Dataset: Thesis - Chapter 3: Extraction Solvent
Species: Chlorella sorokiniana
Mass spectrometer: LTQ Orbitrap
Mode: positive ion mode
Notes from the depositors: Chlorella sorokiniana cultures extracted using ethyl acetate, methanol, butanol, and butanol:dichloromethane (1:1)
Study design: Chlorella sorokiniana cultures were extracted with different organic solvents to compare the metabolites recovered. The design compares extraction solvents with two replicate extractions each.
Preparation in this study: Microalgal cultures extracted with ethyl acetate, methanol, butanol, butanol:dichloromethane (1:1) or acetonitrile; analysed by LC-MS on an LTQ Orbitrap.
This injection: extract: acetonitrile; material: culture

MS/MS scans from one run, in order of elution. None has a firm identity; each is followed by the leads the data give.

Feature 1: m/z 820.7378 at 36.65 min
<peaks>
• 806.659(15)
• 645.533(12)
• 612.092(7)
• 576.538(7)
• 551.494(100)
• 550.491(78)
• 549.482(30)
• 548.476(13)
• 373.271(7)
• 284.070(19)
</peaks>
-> Ion formula probably C51H98NO6+.

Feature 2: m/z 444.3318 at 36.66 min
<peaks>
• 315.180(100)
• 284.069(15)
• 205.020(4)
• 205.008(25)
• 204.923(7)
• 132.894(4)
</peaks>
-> Formula candidates: C24H46NO6+ 0.16.

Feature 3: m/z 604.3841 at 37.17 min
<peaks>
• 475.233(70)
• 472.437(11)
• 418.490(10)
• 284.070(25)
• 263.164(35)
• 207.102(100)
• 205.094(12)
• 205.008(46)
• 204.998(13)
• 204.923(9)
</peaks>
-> Main product ions: 475.233 C26H35O8+, 263.164 C16H23O3+, 207.102 C12H15O3+. Ion formula probably C34H54NO8+. Likely class: Benzene and substituted derivatives. Estimated probability 0.74.

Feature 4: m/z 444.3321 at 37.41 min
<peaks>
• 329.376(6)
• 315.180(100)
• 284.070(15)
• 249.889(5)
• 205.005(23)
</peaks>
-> Formula candidates: C24H46NO6+ 0.08.

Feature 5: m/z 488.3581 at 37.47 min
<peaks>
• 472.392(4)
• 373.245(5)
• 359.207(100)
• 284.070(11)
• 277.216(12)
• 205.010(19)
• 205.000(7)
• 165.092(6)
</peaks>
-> Main product ions: 359.207 C18H31O7+, 165.092 C10H13O2+. Tentatively CC(C)(C)CC(C)(C)c1ccc(OCCOCCOCCOCCOCCOCCO)cc1 or a related isomer (C26H46O7, [M+NH4]+). Estimated probability 0.52.
Structure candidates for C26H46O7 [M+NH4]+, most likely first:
CC(C)(C)CC(C)(C)c1ccc(OCCOCCOCCOCCOCCOCCO)cc1: 37%
something else: 63%

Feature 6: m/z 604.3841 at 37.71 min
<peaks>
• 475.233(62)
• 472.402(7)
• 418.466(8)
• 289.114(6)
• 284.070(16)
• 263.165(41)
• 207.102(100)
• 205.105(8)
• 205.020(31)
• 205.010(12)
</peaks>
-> Tentatively Cc1cc(CCC(=O)OCCOCCOCCOC(=O)CCc2cc(C)c(O)c(C(C)(C)C)c2)cc(C(C)(C)C)c1O or a related isomer (C34H50O8, [M+NH4]+). The call may need more than this one scan. Estimated probability 0.57.
Structure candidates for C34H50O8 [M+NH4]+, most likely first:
Cc1cc(CCC(=O)OCCOCCOCCOC(=O)CCc2cc(C)c(O)c(C(C)(C)C)c2)cc(C(C)(C)C)c1O: 44%
something else: 56%

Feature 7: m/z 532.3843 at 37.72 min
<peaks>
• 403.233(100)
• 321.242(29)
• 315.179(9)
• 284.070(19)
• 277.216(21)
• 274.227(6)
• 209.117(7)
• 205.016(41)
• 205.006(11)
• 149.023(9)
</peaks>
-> Peaks explained: 403.233 C20H35O8+, 277.216 C18H29O2+, 149.023 C8H5O3+. Tentatively CC(C)(C)CC(C)(C)c1ccc(OCCOCCOCCOCCOCCOCCOCCO)cc1 or a related isomer (C28H50O8, [M+NH4]+). Estimated probability 0.51.
Structure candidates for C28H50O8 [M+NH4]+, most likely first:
CC(C)(C)CC(C)(C)c1ccc(OCCOCCOCCOCCOCCOCCOCCO)cc1: 33%
CCCCCC(C)(C)c1ccc(OCCOCCOCCOCCOCCOCCOCCO)cc1: 6%
something else: 61%

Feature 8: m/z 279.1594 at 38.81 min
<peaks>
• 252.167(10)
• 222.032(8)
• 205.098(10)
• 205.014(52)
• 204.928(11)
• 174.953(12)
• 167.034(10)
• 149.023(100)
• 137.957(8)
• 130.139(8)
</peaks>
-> Ion formula probably C16H23O4+. Likely class: Benzene and substituted derivatives. A better scan would help confirm this. Estimated probability 0.87.

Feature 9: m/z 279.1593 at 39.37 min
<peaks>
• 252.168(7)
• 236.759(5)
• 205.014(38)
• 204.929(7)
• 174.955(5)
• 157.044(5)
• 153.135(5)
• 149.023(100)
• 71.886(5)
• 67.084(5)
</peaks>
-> Ion C16H23O4+, likely [M+H]+ of C16H22O4; structure open. A better scan would help confirm this. Estimated probability 0.87.

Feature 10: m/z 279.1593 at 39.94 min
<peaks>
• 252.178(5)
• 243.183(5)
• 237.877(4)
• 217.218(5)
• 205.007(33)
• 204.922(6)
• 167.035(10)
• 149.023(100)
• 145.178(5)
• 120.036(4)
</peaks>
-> Peaks explained: 167.035 C8H7O4+, 149.023 C8H5O3+. Ion C16H23O4+, likely [M+H]+ of C16H22O4; structure open. Likely class: Benzene and substituted derivatives. Estimated probability 0.80.
